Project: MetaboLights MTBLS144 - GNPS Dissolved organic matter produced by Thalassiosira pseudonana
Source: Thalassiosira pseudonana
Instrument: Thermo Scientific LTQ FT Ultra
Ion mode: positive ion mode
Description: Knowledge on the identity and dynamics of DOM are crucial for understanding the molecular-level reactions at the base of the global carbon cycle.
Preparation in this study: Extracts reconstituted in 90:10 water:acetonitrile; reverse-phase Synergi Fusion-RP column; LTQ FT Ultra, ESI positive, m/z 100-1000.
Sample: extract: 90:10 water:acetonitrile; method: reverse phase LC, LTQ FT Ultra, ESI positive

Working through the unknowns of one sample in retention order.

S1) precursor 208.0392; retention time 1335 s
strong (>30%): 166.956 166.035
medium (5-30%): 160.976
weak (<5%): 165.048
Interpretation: Reads as inorganic or metal-containing ion. Estimated probability 0.80.

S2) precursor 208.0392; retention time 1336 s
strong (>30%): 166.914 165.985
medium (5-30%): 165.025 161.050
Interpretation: Reads as inorganic or metal-containing ion. A better scan would help confirm this. Estimated probability 0.74.

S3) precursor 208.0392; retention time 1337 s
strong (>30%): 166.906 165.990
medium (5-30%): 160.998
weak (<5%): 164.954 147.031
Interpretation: Reads as inorganic or metal-containing ion. A better scan would help confirm this. Estimated probability 0.65.

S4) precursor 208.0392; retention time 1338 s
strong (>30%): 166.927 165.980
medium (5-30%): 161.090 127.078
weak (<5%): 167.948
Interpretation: Reads as inorganic or metal-containing ion. A better scan would help confirm this. Estimated probability 0.78.

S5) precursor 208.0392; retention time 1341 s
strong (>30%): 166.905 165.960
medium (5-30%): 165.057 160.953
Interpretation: Reads as inorganic or metal-containing ion. Estimated probability 0.65.

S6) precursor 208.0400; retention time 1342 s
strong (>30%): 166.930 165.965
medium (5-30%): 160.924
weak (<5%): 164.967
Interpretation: Reads as inorganic or metal-containing ion. Estimated probability 0.65.

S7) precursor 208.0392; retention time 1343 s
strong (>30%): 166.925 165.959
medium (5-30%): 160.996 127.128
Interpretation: Reads as inorganic or metal-containing ion. Estimated probability 0.80.

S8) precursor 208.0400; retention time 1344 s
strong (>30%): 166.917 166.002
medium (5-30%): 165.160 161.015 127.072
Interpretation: Reads as inorganic or metal-containing ion. A better scan would help confirm this. Estimated probability 0.78.

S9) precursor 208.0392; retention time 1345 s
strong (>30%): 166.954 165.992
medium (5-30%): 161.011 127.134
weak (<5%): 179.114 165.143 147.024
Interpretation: Reads as inorganic or metal-containing ion. A better scan would help confirm this. Estimated probability 0.76.

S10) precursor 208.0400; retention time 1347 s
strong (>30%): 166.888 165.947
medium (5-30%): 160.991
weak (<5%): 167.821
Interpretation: Reads as inorganic or metal-containing ion. Estimated probability 0.80.

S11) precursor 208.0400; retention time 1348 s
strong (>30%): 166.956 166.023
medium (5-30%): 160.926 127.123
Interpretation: Reads as inorganic or metal-containing ion. A better scan would help confirm this. Estimated probability 0.75.

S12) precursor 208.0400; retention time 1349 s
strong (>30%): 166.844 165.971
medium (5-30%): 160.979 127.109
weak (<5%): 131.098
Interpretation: Reads as inorganic or metal-containing ion. A better scan would help confirm this. Estimated probability 0.78.

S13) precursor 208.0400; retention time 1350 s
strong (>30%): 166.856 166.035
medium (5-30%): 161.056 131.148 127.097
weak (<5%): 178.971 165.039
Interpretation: Reads as inorganic or metal-containing ion. A better scan would help confirm this. Estimated probability 0.78.

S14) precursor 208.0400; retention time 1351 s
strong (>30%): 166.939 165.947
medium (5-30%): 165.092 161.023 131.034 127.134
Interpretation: Reads as inorganic or metal-containing ion. A better scan would help confirm this. Estimated probability 0.76.

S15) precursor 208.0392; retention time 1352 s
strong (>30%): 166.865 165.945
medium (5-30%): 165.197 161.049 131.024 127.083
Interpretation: Reads as inorganic or metal-containing ion. A better scan would help confirm this. Estimated probability 0.78.

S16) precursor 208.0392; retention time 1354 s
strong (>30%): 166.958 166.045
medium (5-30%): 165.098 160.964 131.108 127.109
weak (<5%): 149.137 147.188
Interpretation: Reads as inorganic or metal-containing ion. A better scan would help confirm this. Estimated probability 0.76.

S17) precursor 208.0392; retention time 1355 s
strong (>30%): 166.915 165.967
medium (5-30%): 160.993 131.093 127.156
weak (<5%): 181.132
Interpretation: Reads as inorganic or metal-containing ion. A better scan would help confirm this. Estimated probability 0.59.

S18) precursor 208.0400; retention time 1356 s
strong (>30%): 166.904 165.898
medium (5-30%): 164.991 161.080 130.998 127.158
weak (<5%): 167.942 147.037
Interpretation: Reads as inorganic or metal-containing ion. A better scan would help confirm this. Estimated probability 0.78.

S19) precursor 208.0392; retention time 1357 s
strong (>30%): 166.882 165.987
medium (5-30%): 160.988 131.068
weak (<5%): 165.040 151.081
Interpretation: Reads as inorganic or metal-containing ion. A better scan would help confirm this. Estimated probability 0.78.

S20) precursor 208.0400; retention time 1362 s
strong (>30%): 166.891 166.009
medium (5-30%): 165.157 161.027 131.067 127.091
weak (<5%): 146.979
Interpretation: Reads as inorganic or metal-containing ion. A better scan would help confirm this. Estimated probability 0.78.

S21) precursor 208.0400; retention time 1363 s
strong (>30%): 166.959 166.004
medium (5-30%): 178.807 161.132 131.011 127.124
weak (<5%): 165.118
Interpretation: Reads as inorganic or metal-containing ion. A better scan would help confirm this. Estimated probability 0.75.

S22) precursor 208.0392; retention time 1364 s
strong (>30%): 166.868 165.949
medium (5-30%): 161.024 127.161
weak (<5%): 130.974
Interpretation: Reads as inorganic or metal-containing ion. A better scan would help confirm this. Estimated probability 0.76.

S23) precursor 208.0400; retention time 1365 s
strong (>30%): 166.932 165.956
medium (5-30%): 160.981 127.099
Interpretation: Reads as inorganic or metal-containing ion. A better scan would help confirm this. Estimated probability 0.78.

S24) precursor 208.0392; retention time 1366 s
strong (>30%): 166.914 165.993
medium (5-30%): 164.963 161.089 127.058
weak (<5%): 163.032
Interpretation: Reads as inorganic or metal-containing ion. A better scan would help confirm this. Estimated probability 0.74.

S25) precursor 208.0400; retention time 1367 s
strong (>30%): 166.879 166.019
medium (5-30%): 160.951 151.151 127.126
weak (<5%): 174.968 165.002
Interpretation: Reads as inorganic or metal-containing ion. A better scan would help confirm this. Estimated probability 0.75.
